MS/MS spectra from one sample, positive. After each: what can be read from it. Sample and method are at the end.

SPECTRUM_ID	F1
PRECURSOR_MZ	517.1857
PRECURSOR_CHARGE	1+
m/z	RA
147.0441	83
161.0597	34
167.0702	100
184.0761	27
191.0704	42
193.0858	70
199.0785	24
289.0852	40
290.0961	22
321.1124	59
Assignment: Likely formula C30H28O8 ([M+H]+, ion C30H29O8+). Confidence 0.79. RT 300 s.

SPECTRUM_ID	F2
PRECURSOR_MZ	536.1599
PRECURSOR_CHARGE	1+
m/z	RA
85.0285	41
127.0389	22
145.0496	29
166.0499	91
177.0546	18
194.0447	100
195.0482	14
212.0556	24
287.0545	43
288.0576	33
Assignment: Tentative composition C21H30NO15+. Confidence 0.51. RT 124 s.

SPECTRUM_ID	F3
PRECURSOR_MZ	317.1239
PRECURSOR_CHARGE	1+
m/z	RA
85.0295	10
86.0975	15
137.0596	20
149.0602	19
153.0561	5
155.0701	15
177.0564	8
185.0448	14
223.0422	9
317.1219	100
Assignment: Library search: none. No formula scored well. Mass differences fit C6H10O5 to 155.0701, C6H12O6 to 137.0596. By mass alone: 86.0975 C5H12N+. Commonly read as 86.0975 (leucine or isoleucine immonium), though other structures fit. RT 90 s.

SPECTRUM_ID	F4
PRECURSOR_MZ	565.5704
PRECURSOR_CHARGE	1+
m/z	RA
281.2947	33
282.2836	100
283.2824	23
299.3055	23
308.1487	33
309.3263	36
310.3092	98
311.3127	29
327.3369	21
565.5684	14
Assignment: Composition C36H73N2O2+; not identified further. Confidence 1.00. RT 348 s.

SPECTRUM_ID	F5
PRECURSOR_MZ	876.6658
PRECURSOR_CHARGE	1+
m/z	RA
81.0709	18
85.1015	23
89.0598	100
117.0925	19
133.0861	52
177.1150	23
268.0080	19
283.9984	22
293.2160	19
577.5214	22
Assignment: Composition C44H94NO15+; not identified further. Likely class: Organooxygen compounds. A better scan would help confirm this. Confidence 0.94. RT 354 s.

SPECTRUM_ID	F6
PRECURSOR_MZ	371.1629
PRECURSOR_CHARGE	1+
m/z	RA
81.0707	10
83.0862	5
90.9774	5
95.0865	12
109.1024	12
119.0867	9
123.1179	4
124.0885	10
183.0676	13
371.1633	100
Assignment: Tentative composition C20H28KO4+. RT 316 s.

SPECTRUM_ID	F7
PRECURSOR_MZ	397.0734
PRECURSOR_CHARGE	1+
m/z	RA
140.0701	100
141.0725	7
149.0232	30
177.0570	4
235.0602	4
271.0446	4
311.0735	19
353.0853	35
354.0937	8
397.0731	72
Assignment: Likely formula C15H18O11 ([M+Na]+, ion C15H18NaO11+). RT 93 s.

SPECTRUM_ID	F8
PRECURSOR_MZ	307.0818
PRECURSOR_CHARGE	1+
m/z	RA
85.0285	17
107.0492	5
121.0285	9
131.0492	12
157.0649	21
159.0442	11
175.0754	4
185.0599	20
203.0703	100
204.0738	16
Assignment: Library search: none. No formula scored well. Mass differences fit C6H8O6 to 131.0492. By mass alone: 85.0285 C4H5O2+. RT 131 s.

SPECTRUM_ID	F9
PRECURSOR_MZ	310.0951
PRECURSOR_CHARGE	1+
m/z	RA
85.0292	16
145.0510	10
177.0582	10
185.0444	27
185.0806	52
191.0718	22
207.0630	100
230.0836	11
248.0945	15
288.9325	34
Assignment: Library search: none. No formula scored well. By mass alone: 85.0292 C4H5O2+. RT 105 s.

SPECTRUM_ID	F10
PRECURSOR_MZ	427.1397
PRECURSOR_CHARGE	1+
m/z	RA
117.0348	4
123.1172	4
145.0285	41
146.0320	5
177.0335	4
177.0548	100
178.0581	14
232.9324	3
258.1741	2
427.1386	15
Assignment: Tentative composition C23H23O8+. Confidence 0.84. RT 234 s.
Ranked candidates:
  Diferuloyl glycerol, COc1cc(C=CC(=O)OCC(O)COC(=O)C=Cc2ccc(O)c(OC)c2)ccc1O as [M+H-H2O]+ 24%
  COc1cc(C=CC(=O)C(CC(=O)O)=C(O)C=Cc2ccc(O)c(OC)c2)ccc1O as [M+H]+ 5%
  1,2-diferuloyl-glycerol, COc1cc(C=CC(=O)OCC(CO)OC(=O)C=Cc2ccc(O)c(OC)c2)ccc1O as [M+H-H2O]+ 4%
  not listed 67%

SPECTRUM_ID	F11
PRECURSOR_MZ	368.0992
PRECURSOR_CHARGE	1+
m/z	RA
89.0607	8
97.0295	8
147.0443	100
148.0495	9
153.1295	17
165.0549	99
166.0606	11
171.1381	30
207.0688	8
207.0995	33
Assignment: Likely formula C16H14O9 ([M+NH4]+, ion C16H18NO9+). Confidence 0.89. RT 152 s.

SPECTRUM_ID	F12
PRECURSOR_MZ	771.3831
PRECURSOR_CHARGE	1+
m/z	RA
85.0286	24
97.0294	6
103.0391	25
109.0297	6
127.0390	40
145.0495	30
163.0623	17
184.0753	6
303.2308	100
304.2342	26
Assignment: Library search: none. No formula scored well. By mass alone: 103.0391 C4H7O3+, 97.0294 C5H5O2+, 85.0286 C4H5O2+. RT 216 s.

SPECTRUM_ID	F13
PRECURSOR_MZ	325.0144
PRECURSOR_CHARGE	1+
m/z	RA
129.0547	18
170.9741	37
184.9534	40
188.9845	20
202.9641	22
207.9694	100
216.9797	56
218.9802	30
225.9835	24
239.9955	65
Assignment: Likely inorganic or metal-containing ion. Confidence 0.80. RT 39 s.

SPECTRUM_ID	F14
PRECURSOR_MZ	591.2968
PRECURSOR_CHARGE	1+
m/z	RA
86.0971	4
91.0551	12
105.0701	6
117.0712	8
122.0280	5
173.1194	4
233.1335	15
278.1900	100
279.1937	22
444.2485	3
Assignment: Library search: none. No formula scored well. By mass alone: 105.0701 C8H9+, 91.0551 C7H7+. RT 225 s.

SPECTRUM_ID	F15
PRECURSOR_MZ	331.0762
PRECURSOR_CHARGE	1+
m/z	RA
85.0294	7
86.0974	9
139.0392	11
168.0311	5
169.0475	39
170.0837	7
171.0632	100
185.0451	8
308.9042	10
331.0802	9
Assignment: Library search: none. No formula scored well. By mass alone: 86.0974 C5H12N+, 85.0294 C4H5O2+. RT 36 s.

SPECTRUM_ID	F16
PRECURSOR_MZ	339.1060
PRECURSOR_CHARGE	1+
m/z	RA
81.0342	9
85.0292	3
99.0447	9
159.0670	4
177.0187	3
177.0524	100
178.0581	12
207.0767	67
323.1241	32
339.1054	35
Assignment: Composition C14H20NaO8+; not identified further. This ion alone may not settle the call. RT 55 s.

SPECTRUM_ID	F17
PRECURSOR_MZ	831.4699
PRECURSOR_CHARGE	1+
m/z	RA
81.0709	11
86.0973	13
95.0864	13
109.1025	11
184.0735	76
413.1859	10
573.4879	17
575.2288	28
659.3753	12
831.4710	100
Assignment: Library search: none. No formula scored well. By mass alone: 95.0864 C7H11+, 86.0973 C5H12N+, 81.0709 C6H9+. RT 329 s.

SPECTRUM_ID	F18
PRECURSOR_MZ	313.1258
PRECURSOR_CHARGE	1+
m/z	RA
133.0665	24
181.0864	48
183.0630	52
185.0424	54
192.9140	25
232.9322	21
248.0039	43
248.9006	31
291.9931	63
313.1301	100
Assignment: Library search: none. No formula scored well. RT 152 s.

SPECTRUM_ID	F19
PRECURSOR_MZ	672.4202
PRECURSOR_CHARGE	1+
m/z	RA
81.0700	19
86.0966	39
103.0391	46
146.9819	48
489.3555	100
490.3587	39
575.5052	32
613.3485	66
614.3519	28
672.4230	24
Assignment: Likely the lipid PC 25:1;O (C33H64NO9P, [M+Na]+). Confidence 0.88. RT 332 s.

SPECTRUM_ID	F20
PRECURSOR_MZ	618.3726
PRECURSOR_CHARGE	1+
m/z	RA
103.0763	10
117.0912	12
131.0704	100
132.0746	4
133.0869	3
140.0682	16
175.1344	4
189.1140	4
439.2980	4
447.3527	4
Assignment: Tentative composition C27H56NO14+. Confidence 0.57. RT 186 s.

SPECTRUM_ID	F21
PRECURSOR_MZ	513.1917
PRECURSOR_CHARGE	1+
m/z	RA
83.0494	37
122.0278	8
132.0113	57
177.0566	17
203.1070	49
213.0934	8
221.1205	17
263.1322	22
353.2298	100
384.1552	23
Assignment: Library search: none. No formula scored well. By mass alone: 83.0494 C5H7O+. RT 195 s.

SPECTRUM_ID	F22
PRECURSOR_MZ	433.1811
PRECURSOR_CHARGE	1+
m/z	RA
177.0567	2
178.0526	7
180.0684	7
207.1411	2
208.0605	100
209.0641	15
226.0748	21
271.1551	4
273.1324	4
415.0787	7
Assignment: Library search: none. Candidate ion formulas, none certain: C22H29N2O5S+ 0.11. RT 116 s.

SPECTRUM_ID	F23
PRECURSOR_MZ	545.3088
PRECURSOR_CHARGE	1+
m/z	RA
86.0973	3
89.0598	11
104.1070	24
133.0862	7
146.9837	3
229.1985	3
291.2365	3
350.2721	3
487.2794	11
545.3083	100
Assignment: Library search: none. No formula scored well. By mass alone: 133.0862 C6H13O3+, 104.1070 C5H14NO+, 89.0598 C4H9O2+. Commonly read as 133.0862 (polyethylene glycol unit), 104.1070 (choline), 89.0598 (polyethylene glycol unit), though other structures fit. RT 323 s.

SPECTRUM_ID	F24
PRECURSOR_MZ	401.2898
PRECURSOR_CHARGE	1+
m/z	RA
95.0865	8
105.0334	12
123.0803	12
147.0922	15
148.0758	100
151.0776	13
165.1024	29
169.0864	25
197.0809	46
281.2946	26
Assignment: Tentative composition C22H41O6+. Much of the strong signal is not assigned to this ion. RT 342 s.

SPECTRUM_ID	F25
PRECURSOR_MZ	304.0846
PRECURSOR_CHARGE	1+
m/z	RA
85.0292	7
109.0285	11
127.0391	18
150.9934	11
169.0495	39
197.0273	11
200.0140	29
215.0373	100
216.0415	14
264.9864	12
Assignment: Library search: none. Candidate ion formulas, none certain: C12H18NO6S+ 0.25. By mass alone: 85.0292 C4H5O2+. RT 113 s.

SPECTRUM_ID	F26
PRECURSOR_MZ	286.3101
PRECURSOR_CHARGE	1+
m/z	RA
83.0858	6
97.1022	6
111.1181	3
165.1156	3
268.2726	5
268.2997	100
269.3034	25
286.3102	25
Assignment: [M+H]+ of C18H39NO; a weak lead is 1-aminooctadecan-4-ol, CCCCCCCCCCCCCCC(O)CCCN or something close to it. Confidence 0.53. RT 315 s.

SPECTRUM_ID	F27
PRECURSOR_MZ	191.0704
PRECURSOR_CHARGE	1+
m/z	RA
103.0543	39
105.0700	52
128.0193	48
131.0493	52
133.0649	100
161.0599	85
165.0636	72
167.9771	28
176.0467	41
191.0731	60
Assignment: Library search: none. No formula scored well. Mass differences fit CH2O to 161.0599, C2H4O2 to 131.0493, C3H2O3 to 105.0700. By mass alone: 105.0700 C8H9+, 103.0543 C8H7+. RT 286 s.

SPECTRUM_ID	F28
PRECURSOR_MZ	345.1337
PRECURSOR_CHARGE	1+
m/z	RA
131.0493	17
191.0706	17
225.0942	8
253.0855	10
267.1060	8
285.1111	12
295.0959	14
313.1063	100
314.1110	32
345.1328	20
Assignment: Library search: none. No formula scored well. Mass differences fit CH4O to 313.1063, C2H4O2 to 285.1111. RT 295 s.

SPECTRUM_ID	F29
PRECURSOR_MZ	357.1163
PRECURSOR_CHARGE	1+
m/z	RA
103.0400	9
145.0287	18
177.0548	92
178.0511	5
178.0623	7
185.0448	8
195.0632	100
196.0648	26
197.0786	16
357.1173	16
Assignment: Tentative composition C16H21O9+. This ion alone may not settle the call. RT 113 s.

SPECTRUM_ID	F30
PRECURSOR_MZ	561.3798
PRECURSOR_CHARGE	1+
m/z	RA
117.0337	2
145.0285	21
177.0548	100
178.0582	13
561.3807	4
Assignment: Likely COc1cc(C=CC(=O)OCC2COC(=O)CCCCCCCCCCCCCCCCCCCO2)ccc1O (C33H52O7, [M+H]+). Confidence 0.72. RT 343 s.
Ranked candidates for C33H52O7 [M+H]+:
  COc1cc(C=CC(=O)OCC2COC(=O)CCCCCCCCCCCCCCCCCCCO2)ccc1O 72%
  not listed 28%

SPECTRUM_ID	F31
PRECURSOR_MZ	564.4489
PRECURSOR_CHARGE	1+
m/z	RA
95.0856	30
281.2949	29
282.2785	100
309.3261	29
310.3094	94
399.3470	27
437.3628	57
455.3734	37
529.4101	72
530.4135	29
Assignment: Composition C30H62NO8+; not identified further. A better scan would help confirm this. Confidence 0.95. RT 336 s.

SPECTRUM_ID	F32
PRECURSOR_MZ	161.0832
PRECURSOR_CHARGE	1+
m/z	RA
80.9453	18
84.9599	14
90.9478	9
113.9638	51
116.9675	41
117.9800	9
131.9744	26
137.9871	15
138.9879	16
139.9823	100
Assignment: Likely inorganic or metal-containing ion. Confidence 0.80. RT 30 s.

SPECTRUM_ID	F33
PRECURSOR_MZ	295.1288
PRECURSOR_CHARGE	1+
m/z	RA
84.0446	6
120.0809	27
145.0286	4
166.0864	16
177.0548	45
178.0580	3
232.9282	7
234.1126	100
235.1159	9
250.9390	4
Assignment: Likely Glutamylphenylalanine, NC(CCC(=O)NC(Cc1ccccc1)C(=O)O)C(=O)O (C14H18N2O5, [M+H]+). Likely class: Carboxylic acids and derivatives. Confidence 0.72. RT 92 s.
Ranked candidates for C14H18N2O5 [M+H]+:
  Glutamylphenylalanine, NC(CCC(=O)NC(Cc1ccccc1)C(=O)O)C(=O)O 72%
  not listed 28%

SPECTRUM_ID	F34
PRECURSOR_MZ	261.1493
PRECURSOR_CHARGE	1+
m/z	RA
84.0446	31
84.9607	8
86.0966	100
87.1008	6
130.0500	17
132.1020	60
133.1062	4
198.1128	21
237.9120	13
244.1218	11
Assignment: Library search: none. No formula scored well. Mass differences fit NH3 to 244.1218. By mass alone: 86.0966 C5H12N+, 84.0446 C4H6NO+. Commonly read as 86.0966 (leucine or isoleucine immonium), 84.0446 (glutamate or glutamine fragment), though other structures fit. RT 58 s.

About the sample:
Species: Zea mays with Bacillus subtilis
Acquired on: Q-Exactive
Preparation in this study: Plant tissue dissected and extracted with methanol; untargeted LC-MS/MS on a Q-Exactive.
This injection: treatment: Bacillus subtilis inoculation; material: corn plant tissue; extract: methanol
Project: Corn-Bacillus Interaction V
Tags: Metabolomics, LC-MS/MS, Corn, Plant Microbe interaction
